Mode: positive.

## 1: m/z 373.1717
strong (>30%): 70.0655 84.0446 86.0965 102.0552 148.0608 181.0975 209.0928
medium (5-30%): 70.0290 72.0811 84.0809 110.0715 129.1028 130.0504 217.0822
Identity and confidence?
C15H25N4O7+; most likely C15H24N4O7 as [M+H]+. No structure assigned. Estimated probability 0.76. RT 78 s.
Peaks:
  70.0290 C3H4NO+
  70.0655 C4H8N+
  72.0811 C4H10N+
  84.0446 C4H6NO+
  84.0809 C5H10N+
  86.0965 C5H12N+
  102.0552 C4H8NO2+
  110.0715 C5H8N3+
  129.1028 C6H13N2O+
  130.0504 C5H8NO3+
  148.0608 C5H10NO4+
  181.0975 C9H13N2O2+
  209.0928 C10H13N2O3+
  217.0822 C8H13N2O5+

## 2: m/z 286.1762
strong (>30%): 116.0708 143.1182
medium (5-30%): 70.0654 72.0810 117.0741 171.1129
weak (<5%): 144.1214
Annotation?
[M+H]+ of C13H23N3O4; a weak lead is Ala-Val-Pro, CC(N)C(=O)NC(C(=O)N1CCCC1C(=O)O)C(C)C or something close to it. Estimated probability 0.52. RT 81 s.
Possible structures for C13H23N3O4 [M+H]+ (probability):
  Ala-Val-Pro, CC(N)C(=O)NC(C(=O)N1CCCC1C(=O)O)C(C)C 0.52
  Val-Ala-Pro, CC(NC(=O)C(N)C(C)C)C(=O)N1CCCC1C(=O)O 0.04
  CC(C)CC(N)C(=O)NCC(=O)N1CCCC1C(=O)O 0.04
  none of these 0.40
Peaks:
  70.0654 C4H8N+
  72.0810 C4H10N+
  116.0708 C5H10NO2+
  143.1182 C7H15N2O+
  171.1129 C8H15N2O2+

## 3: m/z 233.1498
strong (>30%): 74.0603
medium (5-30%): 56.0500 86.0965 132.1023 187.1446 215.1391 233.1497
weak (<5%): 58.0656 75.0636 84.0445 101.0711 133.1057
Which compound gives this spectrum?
C10H21N2O4+; most likely C10H20N2O4 as [M+H]+. No structure assigned. Likely class: Carboxylic acids and derivatives. Estimated probability 0.99. RT 78 s.
Possible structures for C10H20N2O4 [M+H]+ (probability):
  Threonylleucine, CC(C)CC(NC(=O)C(N)C(C)O)C(=O)O 0.30
  Thr-Ile, CCC(C)C(NC(=O)C(N)C(C)O)C(=O)O 0.10
  none of these 0.60
Peaks:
  56.0500 C3H6N+
  74.0603 C3H8NO+
  86.0965 C5H12N+
  132.1023 C6H14NO2+
  187.1446 C9H19N2O2+
  215.1391 C10H19N2O3+
  233.1497 C10H21N2O4+ precursor

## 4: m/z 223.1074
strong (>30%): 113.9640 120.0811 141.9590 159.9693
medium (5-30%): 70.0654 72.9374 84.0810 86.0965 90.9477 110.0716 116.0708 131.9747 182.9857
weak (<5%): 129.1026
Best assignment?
[M+H]+ of C11H14N2O3; probably Glycyl-phenylalanine, NCC(=O)NC(Cc1ccccc1)C(=O)O or a near isomer. Some main peaks are unassigned, so the spectrum may be mixed. RT 91 s.

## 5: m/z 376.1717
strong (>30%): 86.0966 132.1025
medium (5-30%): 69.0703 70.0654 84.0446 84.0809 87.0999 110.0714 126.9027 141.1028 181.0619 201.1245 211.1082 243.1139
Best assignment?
Ion formula probably C15H26N3O8+. Estimated probability 0.51. RT 92 s.
Possible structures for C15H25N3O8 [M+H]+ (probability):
  CC(C)CC(NC(=O)CCC(N)C(=O)O)C(=O)NC(CC(=O)O)C(=O)O 0.06
  CC(C)CC(NC(=O)CC(NC(=O)CCC(N)C(=O)O)C(=O)O)C(=O)O (in silico) 0.06
  Glu-Asp-Ile, CCC(C)C(NC(=O)C(CC(=O)O)NC(=O)C(N)CCC(=O)O)C(=O)O 0.06
  Leu-Asp-Glu, CC(C)CC(N)C(=O)NC(CC(=O)O)C(=O)NC(CCC(=O)O)C(=O)O 0.05
  none of these 0.77
Peaks:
  69.0703 C5H9+
  70.0654 C4H8N+
  84.0446 C4H6NO+
  84.0809 C5H10N+
  86.0966 C5H12N+
  110.0714 C5H8N3+
  132.1025 C6H14NO2+
  141.1028 C7H13N2O+
  181.0619 C8H9N2O3+
  201.1245 C9H17N2O3+
  211.1082 C10H15N2O3+
  243.1139 C14H15N2O2+

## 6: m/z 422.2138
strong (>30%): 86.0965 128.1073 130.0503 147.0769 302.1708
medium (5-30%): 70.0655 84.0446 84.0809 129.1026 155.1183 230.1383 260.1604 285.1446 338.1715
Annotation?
C17H32N3O9+; most likely C17H31N3O9 as [M+H]+. No structure assigned. Estimated probability 0.86. RT 88 s.
Possible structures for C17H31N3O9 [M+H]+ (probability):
  CC(C)CC(NC1OC(CO)C(O)C(O)C1O)C(=O)NC(CCC(N)=O)C(=O)O (in silico) 0.12
  none of these 0.88
Peaks:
  70.0655 C4H8N+
  84.0446 C4H6NO+
  84.0809 C5H10N+
  86.0965 C5H12N+
  128.1073 C7H14NO+
  129.1026 C6H13N2O+
  130.0503 C5H8NO3+
  147.0769 C5H11N2O3+
  155.1183 C8H15N2O+
  230.1383 C11H20NO4+
  260.1604 C11H22N3O4+
  285.1446 C13H21N2O5+
  302.1708 C13H24N3O5+
  338.1715 C16H24N3O5+

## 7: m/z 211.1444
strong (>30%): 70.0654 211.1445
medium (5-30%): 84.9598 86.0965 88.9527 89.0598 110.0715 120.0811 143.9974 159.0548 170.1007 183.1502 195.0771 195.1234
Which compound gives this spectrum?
The ion is C11H19N2O2+. RT 81 s.

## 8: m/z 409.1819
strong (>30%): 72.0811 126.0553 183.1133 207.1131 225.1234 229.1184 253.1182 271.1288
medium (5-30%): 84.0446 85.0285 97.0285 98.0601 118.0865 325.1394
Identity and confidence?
C16H29N2O10+; most likely C16H28N2O10 as [M+H]+. No structure assigned. Estimated probability 0.81. RT 99 s.
Peaks:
  72.0811 C4H10N+
  84.0446 C4H6NO+
  85.0285 C4H5O2+
  97.0285 C5H5O2+
  98.0601 C5H8NO+
  118.0865 C5H12NO2+
  126.0553 C6H8NO2+
  183.1133 C9H15N2O2+
  207.1131 C11H15N2O2+
  225.1234 C11H17N2O3+
  229.1184 C10H17N2O4+
  271.1288 C12H19N2O5+
  325.1394 C15H21N2O6+

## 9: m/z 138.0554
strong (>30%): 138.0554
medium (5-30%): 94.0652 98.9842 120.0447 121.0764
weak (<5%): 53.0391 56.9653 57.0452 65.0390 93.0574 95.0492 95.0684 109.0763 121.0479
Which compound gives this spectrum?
The ion is C7H8NO2+. RT 101 s.

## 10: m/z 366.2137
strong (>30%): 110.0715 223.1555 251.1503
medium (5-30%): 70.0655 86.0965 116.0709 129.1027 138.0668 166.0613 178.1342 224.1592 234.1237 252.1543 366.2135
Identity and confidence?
C17H28N5O4+; most likely C17H27N5O4 as [M+H]+. No structure assigned. Estimated probability 0.99. RT 83 s.
Possible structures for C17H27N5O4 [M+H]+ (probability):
  CCC(C)C(NC(=O)C(N)Cc1cnc[nH]1)C(=O)N1CCCC1C(=O)O 0.17
  CC(C)CC(NC(=O)C(N)Cc1cnc[nH]1)C(=O)N1CCCC1C(=O)O 0.16
  none of these 0.67
Peaks:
  70.0655 C4H8N+
  86.0965 C5H12N+
  110.0715 C5H8N3+
  116.0709 C5H10NO2+
  129.1027 C6H13N2O+
  138.0668 C6H8N3O+
  166.0613 C7H8N3O2+
  178.1342 C10H16N3+
  223.1555 C11H19N4O+
  234.1237 C12H16N3O2+
  251.1503 C12H19N4O2+
  366.2135 C17H28N5O4+ precursor

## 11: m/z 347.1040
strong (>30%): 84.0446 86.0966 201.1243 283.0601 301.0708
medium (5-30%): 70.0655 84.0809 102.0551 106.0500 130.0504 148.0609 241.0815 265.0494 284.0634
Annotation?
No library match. No confident formula. By mass alone: 148.0609 C5H10NO4+, 130.0504 C5H8NO3+, 106.0500 C3H8NO3+, 102.0551 C4H8NO2+, 86.0966 C5H12N+, 84.0809 C5H10N+, 84.0446 C4H6NO+, 70.0655 C4H8N+. Possible markers: 86.0966 (leucine or isoleucine immonium), 84.0809 (lysine or pipecolate immonium), 84.0446 (glutamate or glutamine fragment). RT 86 s.

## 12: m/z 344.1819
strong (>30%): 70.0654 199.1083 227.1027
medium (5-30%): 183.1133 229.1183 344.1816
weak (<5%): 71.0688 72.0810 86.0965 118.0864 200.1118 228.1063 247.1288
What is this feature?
[M+H]+ of C15H25N3O6; probably Pro-Glu-Val, CC(C)C(NC(=O)C(CCC(=O)O)NC(=O)C1CCCN1)C(=O)O or a near isomer. Estimated probability 0.77. RT 95 s.
Possible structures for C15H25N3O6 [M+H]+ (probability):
  Pro-Glu-Val, CC(C)C(NC(=O)C(CCC(=O)O)NC(=O)C1CCCN1)C(=O)O 0.77
  none of these 0.23
Peaks:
  70.0654 C4H8N+
  183.1133 C9H15N2O2+
  199.1083 C9H15N2O3+
  227.1027 C10H15N2O4+
  229.1183 C10H17N2O4+
  344.1816 C15H26N3O6+ precursor

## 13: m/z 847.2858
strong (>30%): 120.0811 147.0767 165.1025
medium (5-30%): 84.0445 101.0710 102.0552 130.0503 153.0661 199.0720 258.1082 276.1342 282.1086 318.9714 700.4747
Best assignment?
C32H48N8O17P+; most likely C32H47N8O17P as [M+H]+. No structure assigned. Estimated probability 0.70. RT 100 s.
Peaks:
  84.0445 C4H6NO+
  101.0710 C4H9N2O+
  102.0552 C4H8NO2+
  120.0811 C8H10N+
  130.0503 C5H8NO3+
  147.0767 C5H11N2O3+
  153.0661 C7H9N2O2+
  199.0720 C8H11N2O4+
  318.9714 C7H4N4O9P+

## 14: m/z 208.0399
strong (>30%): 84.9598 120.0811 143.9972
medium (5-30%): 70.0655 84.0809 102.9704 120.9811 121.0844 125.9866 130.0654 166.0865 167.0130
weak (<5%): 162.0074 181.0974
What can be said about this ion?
Likely inorganic or metal-containing ion. This scan alone may not settle the call. Estimated probability 0.78. RT 87 s.

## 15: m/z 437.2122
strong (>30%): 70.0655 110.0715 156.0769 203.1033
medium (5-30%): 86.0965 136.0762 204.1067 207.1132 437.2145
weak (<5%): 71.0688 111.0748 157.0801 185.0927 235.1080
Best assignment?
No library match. No confident formula. By mass alone: 156.0769 C6H10N3O2+, 136.0762 C8H10NO+, 110.0715 C5H8N3+, 86.0965 C5H12N+, 70.0655 C4H8N+. Possible markers: 136.0762 (tyrosine immonium), 110.0715 (histidine immonium), 86.0965 (leucine or isoleucine immonium). RT 91 s.

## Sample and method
Source: Staphylococcus aureus
Mass spectrometer: Q Exactive
Preparation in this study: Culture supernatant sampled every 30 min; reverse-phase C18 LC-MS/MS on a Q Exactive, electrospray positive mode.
Study design: Exometabolomics of Staphylococcus aureus USA300 grown in two media, RPMI with 10% LB and cation-adjusted Mueller-Hinton broth.
Run details: material: culture supernatant; strain: USA300; time: 30 min; method: C18 reverse phase, positive ESI, Q Exactive; medium: RPMI + 10% LB
Data set: U01 Staphylococcus Aureus USA300 Orbitrap Tandem MS
